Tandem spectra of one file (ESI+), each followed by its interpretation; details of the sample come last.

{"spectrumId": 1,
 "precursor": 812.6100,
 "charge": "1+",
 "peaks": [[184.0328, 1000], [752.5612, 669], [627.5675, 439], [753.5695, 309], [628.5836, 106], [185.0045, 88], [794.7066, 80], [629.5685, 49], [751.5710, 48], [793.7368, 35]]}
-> Tentative composition C46H87NO8P+. A better scan would help confirm this. tR 50.3 min.

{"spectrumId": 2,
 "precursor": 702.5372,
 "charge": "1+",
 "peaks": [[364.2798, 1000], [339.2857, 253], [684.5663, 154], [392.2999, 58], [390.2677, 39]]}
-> Tentative composition C39H77NO7P+. A better scan would help confirm this. tR 51.1 min.

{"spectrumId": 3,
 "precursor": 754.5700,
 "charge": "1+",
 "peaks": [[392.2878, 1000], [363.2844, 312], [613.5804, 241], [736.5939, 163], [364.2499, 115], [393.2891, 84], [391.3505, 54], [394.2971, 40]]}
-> Composition C43H81NO7P+; not identified further. Class: Glycerophospholipids. A better scan would help confirm this. Estimated probability 0.97. tR 50.9 min.
Fragment ions: m/z 392.2878 C20H43NO4P+

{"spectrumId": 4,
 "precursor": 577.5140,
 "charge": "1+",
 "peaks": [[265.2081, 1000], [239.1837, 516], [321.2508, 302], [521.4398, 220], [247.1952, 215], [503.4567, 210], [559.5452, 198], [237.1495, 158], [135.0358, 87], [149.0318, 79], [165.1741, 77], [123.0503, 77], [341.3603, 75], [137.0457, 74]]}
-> Tentative composition C37H69O4+. A better scan would help confirm this. tR 51.1 min.

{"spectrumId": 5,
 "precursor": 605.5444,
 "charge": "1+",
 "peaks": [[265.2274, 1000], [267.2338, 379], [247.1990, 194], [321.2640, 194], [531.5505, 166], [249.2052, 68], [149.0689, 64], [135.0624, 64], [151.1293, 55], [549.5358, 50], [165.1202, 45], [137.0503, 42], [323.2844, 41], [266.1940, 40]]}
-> Tentative composition C39H73O4+. A better scan would help confirm this. tR 51.3 min.

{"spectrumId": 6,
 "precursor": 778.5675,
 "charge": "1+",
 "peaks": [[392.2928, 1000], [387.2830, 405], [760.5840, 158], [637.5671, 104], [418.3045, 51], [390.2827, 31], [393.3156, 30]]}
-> Composition C45H81NO7P+; not identified further. Class: Glycerophospholipids. A better scan would help confirm this. Estimated probability 0.94. tR 50.4 min.
Fragment ions: m/z 418.3045 C22H45NO4P+; m/z 392.2928 C27H38NO+

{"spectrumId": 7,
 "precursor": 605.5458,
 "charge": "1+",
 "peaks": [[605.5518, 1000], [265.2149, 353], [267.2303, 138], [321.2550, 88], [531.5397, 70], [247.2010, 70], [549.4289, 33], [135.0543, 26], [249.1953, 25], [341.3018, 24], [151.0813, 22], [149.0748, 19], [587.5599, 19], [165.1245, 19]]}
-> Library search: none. Ranked ion formulas (unconfirmed): C39H73O4+ (40% of fragment height). Top candidate: [M+H]+ of C39H72O4. Assuming C39H73O4+: assigned ions: 341.3018 C21H41O3+, 321.2550 C24H33+, 267.2303 C17H31O2+, 265.2149 C17H29O2+. tR 50.3 min.

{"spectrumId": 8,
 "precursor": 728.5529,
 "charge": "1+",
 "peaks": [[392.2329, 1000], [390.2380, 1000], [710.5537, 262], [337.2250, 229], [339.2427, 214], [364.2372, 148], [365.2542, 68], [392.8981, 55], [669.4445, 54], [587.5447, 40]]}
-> Tentative composition C41H79NO7P+. Class: Glycerophospholipids. A better scan would help confirm this. Estimated probability 0.84. tR 51.2 min.
Fragment ions: m/z 390.2380 C19H37NO5P+

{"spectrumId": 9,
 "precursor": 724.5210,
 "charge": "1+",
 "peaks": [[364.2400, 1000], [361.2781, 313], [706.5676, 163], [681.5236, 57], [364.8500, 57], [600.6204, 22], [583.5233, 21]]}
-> Tentative composition C41H75NO7P+. A better scan would help confirm this. tR 50.5 min.

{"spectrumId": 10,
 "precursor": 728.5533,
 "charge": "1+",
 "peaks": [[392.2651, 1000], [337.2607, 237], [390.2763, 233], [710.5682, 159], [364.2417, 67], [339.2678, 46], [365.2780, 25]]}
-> C41H79NO7P+; most likely C41H78NO7P as [M+H]+. No structure assigned. Class: Glycerophospholipids. A better scan would help confirm this. Estimated probability 0.84. tR 50.1 min.
Fragment ions: m/z 390.2763 C27H36NO+

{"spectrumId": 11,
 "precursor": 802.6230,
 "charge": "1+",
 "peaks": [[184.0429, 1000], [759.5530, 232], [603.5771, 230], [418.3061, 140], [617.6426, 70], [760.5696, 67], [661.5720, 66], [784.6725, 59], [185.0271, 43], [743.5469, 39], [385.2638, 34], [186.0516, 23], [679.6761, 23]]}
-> Tentative composition C45H89NO8P+. A better scan would help confirm this. Estimated probability 0.64. tR 51.4 min.
Fragment ions: m/z 661.5720 C42H77O5+; m/z 603.5771 C37H80O3P+

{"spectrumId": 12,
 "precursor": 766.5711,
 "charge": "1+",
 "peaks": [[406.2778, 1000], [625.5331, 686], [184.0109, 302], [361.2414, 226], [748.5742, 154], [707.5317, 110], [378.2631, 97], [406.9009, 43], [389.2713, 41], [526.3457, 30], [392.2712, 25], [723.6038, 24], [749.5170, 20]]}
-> Tentative composition C44H81NO7P+. A better scan would help confirm this. tR 51.6 min.

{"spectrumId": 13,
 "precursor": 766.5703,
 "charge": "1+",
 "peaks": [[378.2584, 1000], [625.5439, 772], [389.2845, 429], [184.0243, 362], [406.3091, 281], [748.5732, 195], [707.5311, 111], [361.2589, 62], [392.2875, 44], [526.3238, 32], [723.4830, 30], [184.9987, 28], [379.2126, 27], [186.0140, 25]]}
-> Tentative composition C44H81NO7P+. A better scan would help confirm this. tR 50.2 min.

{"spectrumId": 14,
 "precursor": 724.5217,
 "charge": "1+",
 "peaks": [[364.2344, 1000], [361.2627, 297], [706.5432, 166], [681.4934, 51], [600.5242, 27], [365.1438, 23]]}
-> Tentative composition C41H75NO7P+. Class: Glycerophospholipids. A better scan would help confirm this. Estimated probability 0.81. tR 51.5 min.

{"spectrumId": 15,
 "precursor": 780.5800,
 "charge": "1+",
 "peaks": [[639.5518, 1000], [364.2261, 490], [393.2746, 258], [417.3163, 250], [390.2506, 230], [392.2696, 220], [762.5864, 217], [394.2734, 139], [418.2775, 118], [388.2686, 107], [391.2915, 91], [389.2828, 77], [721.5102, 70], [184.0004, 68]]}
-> Tentative composition C45H83NO7P+. A better scan would help confirm this. tR 51.2 min.

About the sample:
Source: Homo sapiens
Instrument: LTQ Orbitrap Velos
Preparation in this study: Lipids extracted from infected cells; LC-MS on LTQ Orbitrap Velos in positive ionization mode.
Time: 0 h post-infection
Material: cells
Dose: MOI 5
Treatment: mock infection
Strain: 2B4
Method: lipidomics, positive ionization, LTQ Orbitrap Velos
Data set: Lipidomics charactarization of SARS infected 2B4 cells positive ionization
